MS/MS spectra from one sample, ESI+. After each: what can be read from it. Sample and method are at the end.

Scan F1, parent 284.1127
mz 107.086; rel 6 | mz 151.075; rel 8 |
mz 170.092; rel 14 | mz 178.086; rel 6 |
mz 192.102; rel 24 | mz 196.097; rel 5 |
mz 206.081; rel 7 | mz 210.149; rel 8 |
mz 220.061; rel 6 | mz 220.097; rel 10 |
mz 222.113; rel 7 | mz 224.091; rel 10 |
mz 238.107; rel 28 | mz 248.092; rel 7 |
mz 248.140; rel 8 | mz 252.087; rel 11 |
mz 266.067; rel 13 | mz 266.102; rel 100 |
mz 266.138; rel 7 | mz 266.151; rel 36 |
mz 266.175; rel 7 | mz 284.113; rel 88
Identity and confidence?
Likely formula C13H17NO6 ([M+H]+, ion C13H18NO6+). RT = 493 s.
Fragment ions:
284.113 C13H18NO6+ (precursor)
266.102 C13H16NO5+ loss of H2O
252.087 C12H14NO5+ loss of CH4O
248.092 C13H14NO4+ loss of 2 H2O
238.107 C12H16NO4+ loss of CH2O2
224.091 C11H14NO4+ loss of C2H4O2
222.113 C12H16NO3+ loss of CH2O3
220.097 C12H14NO3+ loss of CH2O2 + H2O
220.061 C11H10NO4+ loss of C2H8O2
206.081 C11H12NO3+ loss of C2H6O3
196.097 C10H14NO3+ loss of C3H4O3
192.102 C11H14NO2+ loss of C2H4O4
178.086 C10H12NO2+
151.075 C9H11O2+
107.086 C8H11+

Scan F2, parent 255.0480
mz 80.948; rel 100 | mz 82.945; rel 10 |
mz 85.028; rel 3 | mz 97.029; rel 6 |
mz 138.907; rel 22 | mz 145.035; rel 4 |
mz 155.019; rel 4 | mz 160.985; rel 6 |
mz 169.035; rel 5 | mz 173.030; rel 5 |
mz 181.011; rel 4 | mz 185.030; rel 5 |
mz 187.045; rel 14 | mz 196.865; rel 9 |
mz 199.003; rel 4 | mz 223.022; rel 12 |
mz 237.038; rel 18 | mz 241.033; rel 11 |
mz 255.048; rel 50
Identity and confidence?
Neutral losses: H2O to 237.038, CH4O to 223.022. Small ions: 97.029 C5H5O2+. RT = 257 s

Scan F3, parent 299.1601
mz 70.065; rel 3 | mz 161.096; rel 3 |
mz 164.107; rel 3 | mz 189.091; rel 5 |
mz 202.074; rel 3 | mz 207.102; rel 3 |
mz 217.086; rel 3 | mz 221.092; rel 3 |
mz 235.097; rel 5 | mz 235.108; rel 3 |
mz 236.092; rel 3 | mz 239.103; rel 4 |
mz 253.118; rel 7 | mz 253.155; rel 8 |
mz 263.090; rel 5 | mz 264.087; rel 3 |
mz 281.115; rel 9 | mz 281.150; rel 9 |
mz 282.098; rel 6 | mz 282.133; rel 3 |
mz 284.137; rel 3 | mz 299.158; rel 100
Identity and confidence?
Neutral losses: NH3 to 282.133, H2O to 281.150, CH2O2 to 253.155, C2H6O to 253.118. Small ions: 164.107 C10H14NO+, 70.065 C4H8N+. RT = 441 s

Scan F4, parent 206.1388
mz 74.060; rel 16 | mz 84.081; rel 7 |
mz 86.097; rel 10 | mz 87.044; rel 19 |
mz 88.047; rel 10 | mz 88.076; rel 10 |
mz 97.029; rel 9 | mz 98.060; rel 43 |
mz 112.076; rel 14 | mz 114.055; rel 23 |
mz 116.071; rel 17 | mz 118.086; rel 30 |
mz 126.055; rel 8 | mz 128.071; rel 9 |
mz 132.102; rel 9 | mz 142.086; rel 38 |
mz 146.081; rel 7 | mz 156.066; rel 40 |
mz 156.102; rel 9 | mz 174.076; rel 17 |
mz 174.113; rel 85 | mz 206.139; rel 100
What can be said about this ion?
Likely formula C9H19NO4 ([M+H]+, ion C9H20NO4+). RT = 396 s.
Fragment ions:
206.139 C9H20NO4+ (precursor)
174.113 C8H16NO3+ loss of CH4O
156.102 C8H14NO2+ loss of CH6O2
146.081 C6H12NO3+ loss of C3H8O
142.086 C7H12NO2+ loss of C2H8O2
132.102 C6H14NO2+ loss of C3H6O2
128.071 C6H10NO2+ loss of C3H10O2
126.055 C6H8NO2+ loss of C3H12O2
118.086 C5H12NO2+ loss of C4H8O2
116.071 C5H10NO2+ loss of C4H10O2
112.076 C6H10NO+ loss of C3H10O3
98.060 C5H8NO+
97.029 C5H5O2+
88.076 C4H10NO+
87.044 C4H7O2+
86.097 C5H12N+
84.081 C5H10N+
74.060 C3H8NO+

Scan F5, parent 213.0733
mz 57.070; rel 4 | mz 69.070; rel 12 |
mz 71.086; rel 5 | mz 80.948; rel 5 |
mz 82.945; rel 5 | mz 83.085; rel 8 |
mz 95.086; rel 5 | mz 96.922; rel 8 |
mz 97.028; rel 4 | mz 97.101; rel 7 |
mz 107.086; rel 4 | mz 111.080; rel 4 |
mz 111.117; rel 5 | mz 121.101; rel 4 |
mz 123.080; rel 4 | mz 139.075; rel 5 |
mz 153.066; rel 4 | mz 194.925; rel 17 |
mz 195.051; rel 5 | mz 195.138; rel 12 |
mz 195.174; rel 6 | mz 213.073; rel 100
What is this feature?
Best ion formula, uncertain: C8H14NaO5+. RT = 298 s

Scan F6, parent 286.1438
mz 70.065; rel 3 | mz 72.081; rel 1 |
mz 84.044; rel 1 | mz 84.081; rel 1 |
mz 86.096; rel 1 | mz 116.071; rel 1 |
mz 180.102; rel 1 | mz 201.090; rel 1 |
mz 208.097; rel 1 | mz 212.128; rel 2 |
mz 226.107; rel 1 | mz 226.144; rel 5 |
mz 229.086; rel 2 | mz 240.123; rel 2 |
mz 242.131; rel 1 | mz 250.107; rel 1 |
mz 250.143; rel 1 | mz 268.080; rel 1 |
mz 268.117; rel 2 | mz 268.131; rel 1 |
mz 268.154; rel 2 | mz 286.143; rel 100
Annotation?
Likely formula C17H19NO3 ([M+H]+, ion C17H20NO3+). RT = 408 s

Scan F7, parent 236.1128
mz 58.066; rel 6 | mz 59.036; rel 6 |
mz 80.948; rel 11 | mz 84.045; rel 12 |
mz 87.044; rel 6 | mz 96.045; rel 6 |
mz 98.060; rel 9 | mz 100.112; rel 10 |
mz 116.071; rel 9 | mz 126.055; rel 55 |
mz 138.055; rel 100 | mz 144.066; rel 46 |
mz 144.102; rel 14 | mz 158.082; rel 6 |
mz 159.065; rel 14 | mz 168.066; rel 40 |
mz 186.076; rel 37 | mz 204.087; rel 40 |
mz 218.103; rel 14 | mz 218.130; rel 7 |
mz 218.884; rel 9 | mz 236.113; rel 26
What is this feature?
Tentatively Methyl 2-acetamido-2-deoxy-glucopyranoside, COC1OC(CO)C(O)C(O)C1NC(C)=O or a related isomer (C9H17NO6, [M+H]+). Class: Organooxygen compounds. RT = 302 s.
Structure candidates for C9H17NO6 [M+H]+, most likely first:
0.13 COC1C(O)C(CO)OC(O)C1NC(C)=O
0.10 Methyl 2-acetamido-2-deoxy-glucopyranoside, COC1OC(CO)C(O)C(O)C1NC(C)=O
0.77 none of these
Fragment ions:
236.113 C9H18NO6+ (precursor)
218.103 C9H16NO5+ loss of H2O
204.087 C8H14NO5+ loss of CH4O
186.076 C8H12NO4+ loss of CH6O2
168.066 C8H10NO3+ loss of CH8O3
159.065 C7H11O4+ loss of C2H7NO2
158.082 C7H12NO3+ loss of C2H6O3
144.102 C7H14NO2+ loss of C2H4O4
144.066 C6H10NO3+ loss of C3H8O3
138.055 C7H8NO2+ loss of C2H10O4
126.055 C6H8NO2+
116.071 C5H10NO2+
100.112 C6H14N+
98.060 C5H8NO+
96.045 C5H6NO+
87.044 C4H7O2+
84.045 C4H6NO+
58.066 C3H8N+

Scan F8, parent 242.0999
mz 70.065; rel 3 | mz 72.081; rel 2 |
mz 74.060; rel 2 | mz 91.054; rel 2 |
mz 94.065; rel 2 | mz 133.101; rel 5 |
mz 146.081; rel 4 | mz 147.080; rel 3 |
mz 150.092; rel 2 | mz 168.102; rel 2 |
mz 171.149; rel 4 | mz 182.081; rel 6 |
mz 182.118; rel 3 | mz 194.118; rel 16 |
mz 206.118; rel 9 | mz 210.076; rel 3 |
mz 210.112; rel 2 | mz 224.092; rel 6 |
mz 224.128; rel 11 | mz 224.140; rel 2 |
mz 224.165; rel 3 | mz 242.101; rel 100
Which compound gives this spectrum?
The ion is C9H17NNaO5+. Another ion of the same compound would help confirm this. RT = 406 s

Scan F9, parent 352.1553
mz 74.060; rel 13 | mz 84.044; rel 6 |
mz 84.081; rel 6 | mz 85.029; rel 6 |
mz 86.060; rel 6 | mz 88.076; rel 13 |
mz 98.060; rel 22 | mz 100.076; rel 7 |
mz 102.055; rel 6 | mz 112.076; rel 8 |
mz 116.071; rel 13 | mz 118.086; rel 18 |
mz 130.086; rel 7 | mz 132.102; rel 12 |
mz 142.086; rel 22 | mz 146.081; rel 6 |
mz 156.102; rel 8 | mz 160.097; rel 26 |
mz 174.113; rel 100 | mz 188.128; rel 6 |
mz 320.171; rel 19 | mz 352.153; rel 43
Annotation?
Candidate ion formulas, none certain: C21H22NO4+ (score 0.71, explains 94%). Top candidate: [M+H]+ of C21H21NO4. If C21H22NO4+: fragment formulas: 160.097 C7H14NO3+, 156.102 C8H14NO2+, 146.081 C6H12NO3+, 142.086 C7H12NO2+, 132.102 C6H14NO2+, 130.086 C6H12NO2+, 118.086 C5H12NO2+, 116.071 C5H10NO2+, 112.076 C6H10NO+, 102.055 C4H8NO2+, 100.076 C5H10NO+, 98.060 C5H8NO+, 88.076 C4H10NO+, 86.060 C4H8NO+, 85.029 C4H5O2+, 84.081 C5H10N+, 84.044 C4H6NO+, 74.060 C3H8NO+. RT = 403 s

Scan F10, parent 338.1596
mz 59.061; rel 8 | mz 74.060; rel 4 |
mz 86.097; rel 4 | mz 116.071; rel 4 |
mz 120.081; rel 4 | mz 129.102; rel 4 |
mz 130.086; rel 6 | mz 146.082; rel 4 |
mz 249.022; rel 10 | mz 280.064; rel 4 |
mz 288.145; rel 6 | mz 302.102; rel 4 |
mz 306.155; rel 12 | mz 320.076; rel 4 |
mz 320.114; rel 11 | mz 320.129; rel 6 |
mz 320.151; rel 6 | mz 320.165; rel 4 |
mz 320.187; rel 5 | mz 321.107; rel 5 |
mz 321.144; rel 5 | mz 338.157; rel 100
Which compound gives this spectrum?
Small ions: 146.082 C6H12NO3+, 130.086 C6H12NO2+, 129.102 C6H13N2O+, 120.081 C8H10N+, 116.071 C5H10NO2+, 86.097 C5H12N+, 74.060 C3H8NO+, 59.061 C2H7N2+. RT = 430 s

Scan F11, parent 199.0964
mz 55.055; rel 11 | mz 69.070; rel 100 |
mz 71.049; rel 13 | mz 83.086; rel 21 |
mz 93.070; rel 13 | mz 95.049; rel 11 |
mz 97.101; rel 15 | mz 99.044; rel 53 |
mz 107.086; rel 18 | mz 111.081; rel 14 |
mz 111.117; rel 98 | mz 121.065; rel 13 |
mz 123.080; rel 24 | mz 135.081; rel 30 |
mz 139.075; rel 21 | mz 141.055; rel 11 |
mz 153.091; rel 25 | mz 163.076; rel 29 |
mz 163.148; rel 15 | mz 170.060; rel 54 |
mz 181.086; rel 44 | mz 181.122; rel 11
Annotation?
Neutral losses: H2O to 181.086, 2 H2O to 163.076, CH2O2 to 153.091, CH2O2 + H2O to 135.081. Small ions: 153.091 C9H13O2+, 141.055 C7H9O3+, 139.075 C8H11O2+, 135.081 C9H11O+, 123.080 C8H11O+, 121.065 C8H9O+, 111.117 C8H15+, 111.081 C7H11O+, 107.086 C8H11+, 99.044 C5H7O2+, 97.101 C7H13+, 95.049 C6H7O+, 93.070 C7H9+, 83.086 C6H11+, 71.049 C4H7O+, 69.070 C5H9+, 55.055 C4H7+. RT = 503 s

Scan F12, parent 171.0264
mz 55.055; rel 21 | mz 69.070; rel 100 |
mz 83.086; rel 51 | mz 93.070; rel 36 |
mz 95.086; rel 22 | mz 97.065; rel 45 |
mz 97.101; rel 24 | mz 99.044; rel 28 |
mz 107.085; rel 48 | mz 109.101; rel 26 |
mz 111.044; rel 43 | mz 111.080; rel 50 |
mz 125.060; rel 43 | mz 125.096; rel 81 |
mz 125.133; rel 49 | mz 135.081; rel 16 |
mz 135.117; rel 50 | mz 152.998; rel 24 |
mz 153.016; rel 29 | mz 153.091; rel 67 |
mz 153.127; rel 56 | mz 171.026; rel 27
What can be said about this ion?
Likely formula C5H8O5 ([M+Na]+, ion C5H8NaO5+). Much of the strong signal is not assigned to this ion. RT = 347 s

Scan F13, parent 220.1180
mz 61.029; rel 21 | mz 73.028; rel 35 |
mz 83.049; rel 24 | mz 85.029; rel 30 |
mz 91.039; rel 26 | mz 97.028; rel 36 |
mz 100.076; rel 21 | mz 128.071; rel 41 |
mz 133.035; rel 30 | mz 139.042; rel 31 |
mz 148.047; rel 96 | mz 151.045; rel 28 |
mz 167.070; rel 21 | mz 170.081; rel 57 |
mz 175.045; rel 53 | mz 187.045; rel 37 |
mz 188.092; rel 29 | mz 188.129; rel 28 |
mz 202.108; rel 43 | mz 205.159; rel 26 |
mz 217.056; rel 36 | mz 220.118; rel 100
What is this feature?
Likely formula C9H17NO5 ([M+H]+, ion C9H18NO5+). RT = 220 s.
Fragment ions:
220.118 C9H18NO5+ (precursor)
202.108 C9H16NO4+ loss of H2O
188.092 C8H14NO4+ loss of CH4O
170.081 C8H12NO3+ loss of CH6O2
167.070 C9H11O3+ loss of 2 H2O + NH3
128.071 C6H10NO2+ loss of C3H8O3
100.076 C5H10NO+
97.028 C5H5O2+
91.039 C3H7O3+
85.029 C4H5O2+
83.049 C5H7O+
73.028 C3H5O2+
61.029 C2H5O2+

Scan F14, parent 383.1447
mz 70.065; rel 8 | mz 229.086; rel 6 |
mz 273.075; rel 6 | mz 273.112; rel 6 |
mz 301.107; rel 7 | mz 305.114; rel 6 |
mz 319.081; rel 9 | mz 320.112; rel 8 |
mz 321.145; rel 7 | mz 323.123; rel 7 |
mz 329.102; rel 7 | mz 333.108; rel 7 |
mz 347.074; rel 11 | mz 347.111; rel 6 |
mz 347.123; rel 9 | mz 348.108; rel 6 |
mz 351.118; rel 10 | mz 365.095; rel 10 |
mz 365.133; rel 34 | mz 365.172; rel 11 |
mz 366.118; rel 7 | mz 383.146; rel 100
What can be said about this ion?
Best ion formula, uncertain: C17H23N2O8+. RT = 440 s.
Fragment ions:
383.146 C17H23N2O8+ (precursor)
366.118 C17H20NO8+ loss of NH3
351.118 C16H19N2O7+ loss of CH4O
348.108 C17H18NO7+ loss of H2O + NH3
347.123 C17H19N2O6+ loss of 2 H2O
333.108 C16H17N2O6+ loss of CH6O2
323.123 C15H19N2O6+ loss of C2H4O2
321.145 C16H21N2O5+ loss of CH2O3
320.112 C16H18NO6+ loss of CH5NO2
319.081 C16H15O7+ loss of CH8N2O
305.114 C15H17N2O5+ loss of C2H6O3
273.112 C16H17O4+
273.075 C15H13O5+
229.086 C14H13O3+
70.065 C4H8N+

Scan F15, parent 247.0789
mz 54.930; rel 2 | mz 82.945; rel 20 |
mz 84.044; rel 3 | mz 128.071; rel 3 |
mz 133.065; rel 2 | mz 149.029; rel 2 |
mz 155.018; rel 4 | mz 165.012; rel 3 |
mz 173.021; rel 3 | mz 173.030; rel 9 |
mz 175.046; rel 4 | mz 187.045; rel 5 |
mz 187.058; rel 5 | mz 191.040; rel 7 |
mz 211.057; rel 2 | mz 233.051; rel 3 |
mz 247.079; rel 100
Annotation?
Neutral losses: 2 H2O to 211.057, C2H4O2 to 187.058. Small ions: 133.065 C9H9O+, 128.071 C6H10NO2+, 84.044 C4H6NO+. RT = 232 s

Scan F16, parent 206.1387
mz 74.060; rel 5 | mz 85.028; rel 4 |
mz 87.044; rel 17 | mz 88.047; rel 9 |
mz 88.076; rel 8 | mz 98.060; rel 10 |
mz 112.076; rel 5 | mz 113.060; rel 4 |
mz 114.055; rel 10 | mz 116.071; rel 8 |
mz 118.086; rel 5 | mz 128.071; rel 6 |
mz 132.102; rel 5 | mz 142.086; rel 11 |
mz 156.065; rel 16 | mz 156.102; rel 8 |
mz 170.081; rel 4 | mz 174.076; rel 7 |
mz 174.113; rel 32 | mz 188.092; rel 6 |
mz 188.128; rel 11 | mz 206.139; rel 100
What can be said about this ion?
Likely formula C9H19NO4 ([M+H]+, ion C9H20NO4+). RT = 352 s.
Structure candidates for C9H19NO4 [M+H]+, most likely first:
0.10 4-(dimethylamino)-2-methoxy-6-methyloxane-3,5-diol, COC1OC(C)C(O)C(N(C)C)C1O
0.90 none of these
Fragment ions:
206.139 C9H20NO4+ (precursor)
188.128 C9H18NO3+ loss of H2O
174.113 C8H16NO3+ loss of CH4O
156.102 C8H14NO2+ loss of CH6O2
142.086 C7H12NO2+ loss of C2H8O2
132.102 C6H14NO2+ loss of C3H6O2
128.071 C6H10NO2+ loss of C3H10O2
118.086 C5H12NO2+ loss of C4H8O2
116.071 C5H10NO2+ loss of C4H10O2
113.060 C6H9O2+ loss of C3H11NO2
112.076 C6H10NO+ loss of C3H10O3
98.060 C5H8NO+
88.076 C4H10NO+
87.044 C4H7O2+
85.028 C4H5O2+
74.060 C3H8NO+

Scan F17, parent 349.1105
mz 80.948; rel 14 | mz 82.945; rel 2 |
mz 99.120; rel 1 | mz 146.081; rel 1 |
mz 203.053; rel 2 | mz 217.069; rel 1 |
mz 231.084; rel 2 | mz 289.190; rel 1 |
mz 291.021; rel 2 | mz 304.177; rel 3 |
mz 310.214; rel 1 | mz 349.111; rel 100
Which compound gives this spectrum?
Neutral losses: C5H8O4 to 217.069, C6H10O4 to 203.053. Small ions: 146.081 C6H12NO3+. RT = 204 s

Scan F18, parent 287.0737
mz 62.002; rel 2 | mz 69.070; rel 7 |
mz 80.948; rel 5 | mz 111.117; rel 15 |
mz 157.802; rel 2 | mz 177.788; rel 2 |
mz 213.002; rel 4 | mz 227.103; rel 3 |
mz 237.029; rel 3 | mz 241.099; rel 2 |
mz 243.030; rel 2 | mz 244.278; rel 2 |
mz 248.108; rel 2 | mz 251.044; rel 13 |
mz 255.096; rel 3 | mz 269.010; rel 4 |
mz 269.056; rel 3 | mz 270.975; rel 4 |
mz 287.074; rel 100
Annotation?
Best ion formula, uncertain: C10H16NaO8+. Another ion of the same compound would help confirm this. RT = 330 s

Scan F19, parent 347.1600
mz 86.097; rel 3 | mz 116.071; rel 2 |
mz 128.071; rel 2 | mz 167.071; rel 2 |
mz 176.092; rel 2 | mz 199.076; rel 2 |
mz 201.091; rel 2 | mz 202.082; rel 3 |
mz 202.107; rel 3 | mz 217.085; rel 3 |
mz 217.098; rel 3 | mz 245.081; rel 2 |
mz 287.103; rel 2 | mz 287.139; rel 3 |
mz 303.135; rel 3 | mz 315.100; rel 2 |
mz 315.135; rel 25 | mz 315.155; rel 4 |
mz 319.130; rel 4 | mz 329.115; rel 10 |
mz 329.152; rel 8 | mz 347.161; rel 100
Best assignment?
Likely formula C18H22N2O5 ([M+H]+, ion C18H23N2O5+). RT = 470 s.
Fragment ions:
347.161 C18H23N2O5+ (precursor)
319.130 C16H19N2O5+ loss of C2H4
315.135 C17H19N2O4+ loss of CH4O
303.135 C16H19N2O4+ loss of C2H4O
287.139 C16H19N2O3+ loss of C2H4O2
287.103 C15H15N2O4+ loss of C3H8O
245.081 C14H13O4+
217.098 C12H13N2O2+
202.107 C9H16NO4+
201.091 C13H13O2+
199.076 C13H11O2+
176.092 C7H14NO4+
167.071 C9H11O3+
128.071 C6H10NO2+
116.071 C5H10NO2+
86.097 C5H12N+

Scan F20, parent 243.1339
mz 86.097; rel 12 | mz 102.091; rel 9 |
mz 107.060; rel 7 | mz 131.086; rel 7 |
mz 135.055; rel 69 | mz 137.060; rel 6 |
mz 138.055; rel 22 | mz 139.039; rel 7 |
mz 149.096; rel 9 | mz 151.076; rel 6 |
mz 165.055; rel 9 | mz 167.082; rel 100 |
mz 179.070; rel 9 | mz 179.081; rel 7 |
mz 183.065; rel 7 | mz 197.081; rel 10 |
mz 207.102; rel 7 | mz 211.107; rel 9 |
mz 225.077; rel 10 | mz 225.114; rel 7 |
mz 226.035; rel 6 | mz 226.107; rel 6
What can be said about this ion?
Candidate ion formulas, none certain: C11H19N2O4+ (score 0.73, explains 72%). Top candidate: [M+H]+ of C11H18N2O4. If C11H19N2O4+: fragments: 226.107 C11H16NO4+, 197.081 C10H13O4+, 183.065 C9H11O4+, 179.081 C9H11N2O2+, 179.070 C10H11O3+, 167.082 C8H11N2O2+, 165.055 C9H9O3+, 151.076 C9H11O2+, 149.096 C10H13O+, 139.039 C7H7O3+, 138.055 C7H8NO2+, 131.086 C10H11+, 107.060 C6H7N2+, 102.091 C5H12NO+, 86.097 C5H12N+. RT = 466 s

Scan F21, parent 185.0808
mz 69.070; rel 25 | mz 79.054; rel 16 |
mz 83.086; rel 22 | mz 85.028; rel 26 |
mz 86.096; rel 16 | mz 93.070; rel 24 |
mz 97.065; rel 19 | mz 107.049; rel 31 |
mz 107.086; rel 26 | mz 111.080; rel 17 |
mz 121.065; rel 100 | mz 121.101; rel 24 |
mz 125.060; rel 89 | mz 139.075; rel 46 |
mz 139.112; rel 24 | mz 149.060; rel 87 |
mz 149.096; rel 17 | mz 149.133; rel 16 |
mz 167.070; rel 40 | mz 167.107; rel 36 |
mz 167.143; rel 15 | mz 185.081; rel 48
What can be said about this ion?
Neutral losses: 2 H2O to 149.060, CH2O2 to 139.075, C2H4O2 to 125.060, CH2O2 + H2O to 121.065. Small ions: 167.070 C9H11O3+, 139.075 C8H11O2+, 125.060 C7H9O2+, 121.065 C8H9O+, 111.080 C7H11O+, 107.086 C8H11+, 107.049 C7H7O+, 97.065 C6H9O+, 93.070 C7H9+, 85.028 C4H5O2+, 83.086 C6H11+, 79.054 C6H7+, 69.070 C5H9+. RT = 461 s

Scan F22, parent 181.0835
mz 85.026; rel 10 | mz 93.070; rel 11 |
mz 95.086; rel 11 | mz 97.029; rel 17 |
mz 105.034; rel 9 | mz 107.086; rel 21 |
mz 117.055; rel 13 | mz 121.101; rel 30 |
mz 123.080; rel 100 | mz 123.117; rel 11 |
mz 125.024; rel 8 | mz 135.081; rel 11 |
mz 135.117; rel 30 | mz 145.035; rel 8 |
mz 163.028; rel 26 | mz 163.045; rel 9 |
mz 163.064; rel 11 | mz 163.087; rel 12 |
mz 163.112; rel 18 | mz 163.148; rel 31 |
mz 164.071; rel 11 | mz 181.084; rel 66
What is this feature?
Best ion formula, uncertain: C8H14NaO3+. Another ion of the same compound would help confirm this. RT = 208 s

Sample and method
Listed for the study as a whole: Synechococcus, environmental samples
Instrument: Q Exactive HF
Preparation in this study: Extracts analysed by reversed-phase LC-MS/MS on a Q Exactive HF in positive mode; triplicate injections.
Method: positive mode LC-MS/MS, Q Exactive HF
Data set: DOM Interlab-LCMS 2021 - Lab24
